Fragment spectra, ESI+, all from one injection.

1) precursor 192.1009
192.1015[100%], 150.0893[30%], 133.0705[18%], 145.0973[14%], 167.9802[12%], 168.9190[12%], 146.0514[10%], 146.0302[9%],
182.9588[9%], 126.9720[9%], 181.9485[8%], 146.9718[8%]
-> Ion formula probably C11H14NO2+. A better scan would help confirm this. Observed at 0.8 min.

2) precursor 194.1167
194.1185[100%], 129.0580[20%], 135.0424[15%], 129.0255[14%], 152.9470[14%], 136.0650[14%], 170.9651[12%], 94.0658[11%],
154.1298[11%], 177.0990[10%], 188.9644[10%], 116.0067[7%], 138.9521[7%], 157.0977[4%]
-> Losses from the precursor: C3H9N to 135.0424. By mass alone: 94.0658 C6H8N+. Observed at 1.1 min.

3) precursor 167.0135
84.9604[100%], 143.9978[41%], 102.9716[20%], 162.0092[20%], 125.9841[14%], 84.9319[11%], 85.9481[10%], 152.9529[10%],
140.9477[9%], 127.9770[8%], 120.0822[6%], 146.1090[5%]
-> Reads as inorganic or metal-containing ion. Estimated probability 0.80. Observed at 1.2 min.

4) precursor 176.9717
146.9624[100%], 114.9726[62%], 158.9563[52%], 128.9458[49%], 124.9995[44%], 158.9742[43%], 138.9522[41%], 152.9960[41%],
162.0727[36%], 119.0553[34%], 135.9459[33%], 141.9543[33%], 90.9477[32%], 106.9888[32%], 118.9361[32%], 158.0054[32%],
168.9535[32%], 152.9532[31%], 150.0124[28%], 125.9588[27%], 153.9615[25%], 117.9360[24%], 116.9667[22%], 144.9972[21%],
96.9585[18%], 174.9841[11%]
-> Reads as inorganic or metal-containing ion. Estimated probability 0.65. Observed at 1.3 min.

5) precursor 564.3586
133.0855[100%] <C6H13O3+ (*CCOCCOCCO)>, 547.3315[84%] <C24H51O13+ loss of NH3>, 89.0597[46%] <C4H9O2+ (*CCOCCO)>, 564.3556[46%] <C24H54NO13+ precursor>, 548.3301[20%], 177.1107[17%] <C8H17O4+ (*CCOCCOCCOCCO)>, 265.1603[13%], 503.3030[12%] <C22H47O12+ (*OCCOCCOCCOCCOCCOCCOCCOCCOCCOCCOCCO)>,
103.0372[11%], 529.3083[8%], 309.1789[8%], 221.1328[7%] <C17H17+>, 375.2080[7%], 219.1227[7%] <C10H19O5+>, 431.9457[7%], 328.9816[7%],
388.8995[7%], 531.2699[6%], 500.7559[6%], 441.2582[6%], 155.0654[6%], 476.3047[6%], 226.8970[5%], 234.0355[5%],
327.2022[5%] <C14H31O8+ (*OCCOCCOCCOCCOCCOCCOCCO)>, 366.7803[5%], 175.0958[5%] <C8H15O4+>, 449.2973[5%], 474.5209[5%], 131.0693[5%] <C6H11O3+>, 401.1968[5%], 153.0659[5%],
245.1316[5%] <C19H17+>, 509.0503[5%], 430.7871[5%], 441.8263[5%]
-> Likely dodecaethylene glycol, OCCOCCOCCOCCOCCOCCOCCOCCOCCOCCOCCOCCO (C24H50O13, [M+NH4]+). Class: Organooxygen compounds. Estimated probability 0.85. Observed at 1.6 min.
Candidates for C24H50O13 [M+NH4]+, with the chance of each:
  dodecaethylene glycol, OCCOCCOCCOCCOCCOCCOCCOCCOCCOCCOCCOCCO (0.85)
  none of these (0.15)

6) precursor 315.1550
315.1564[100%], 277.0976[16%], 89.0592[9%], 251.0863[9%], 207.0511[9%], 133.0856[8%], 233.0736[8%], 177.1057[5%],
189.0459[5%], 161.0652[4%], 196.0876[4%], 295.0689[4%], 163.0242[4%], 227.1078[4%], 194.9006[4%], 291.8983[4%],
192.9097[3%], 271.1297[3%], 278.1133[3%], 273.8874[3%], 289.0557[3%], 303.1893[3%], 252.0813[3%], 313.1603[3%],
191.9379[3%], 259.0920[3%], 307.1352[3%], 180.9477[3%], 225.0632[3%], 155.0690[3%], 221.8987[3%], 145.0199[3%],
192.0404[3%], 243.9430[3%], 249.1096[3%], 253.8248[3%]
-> Losses from the precursor: C4H8 to 259.0920. By mass alone: 89.0592 C4H9O2+. Often a marker: 89.0592 (polyethylene glycol unit); isomers are possible. Observed at 2.1 min.

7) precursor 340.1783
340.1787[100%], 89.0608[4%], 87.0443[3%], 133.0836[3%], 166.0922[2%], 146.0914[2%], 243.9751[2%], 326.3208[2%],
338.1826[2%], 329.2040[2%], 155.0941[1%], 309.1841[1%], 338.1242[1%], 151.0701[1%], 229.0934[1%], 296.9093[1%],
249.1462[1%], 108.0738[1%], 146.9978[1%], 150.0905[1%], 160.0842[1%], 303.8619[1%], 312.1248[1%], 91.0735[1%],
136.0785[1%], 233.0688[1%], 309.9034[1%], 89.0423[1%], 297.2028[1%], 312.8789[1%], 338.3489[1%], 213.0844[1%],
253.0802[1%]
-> By mass alone: 146.0914 C5H12N3O2+, 87.0443 C4H7O2+. Observed at 2.2 min.

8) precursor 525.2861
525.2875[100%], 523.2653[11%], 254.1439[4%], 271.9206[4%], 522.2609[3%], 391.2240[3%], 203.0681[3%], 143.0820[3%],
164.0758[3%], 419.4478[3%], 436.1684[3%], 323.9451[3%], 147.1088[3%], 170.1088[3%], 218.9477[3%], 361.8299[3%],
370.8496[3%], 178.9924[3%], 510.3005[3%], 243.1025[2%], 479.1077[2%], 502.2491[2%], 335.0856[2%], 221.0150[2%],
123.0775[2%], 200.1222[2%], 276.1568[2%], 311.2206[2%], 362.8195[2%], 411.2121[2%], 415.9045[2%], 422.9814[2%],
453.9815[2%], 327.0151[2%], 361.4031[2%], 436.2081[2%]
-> Ion formula probably C22H46NaO12+. This ion alone may not settle the call. Observed at 2.3 min.

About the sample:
Species: Homo sapiens
Acquired on: maXis
Material: feces (swab extract)
Extract: 90% ethanol-water
Title: AMG Veg 500 09222016
Accession: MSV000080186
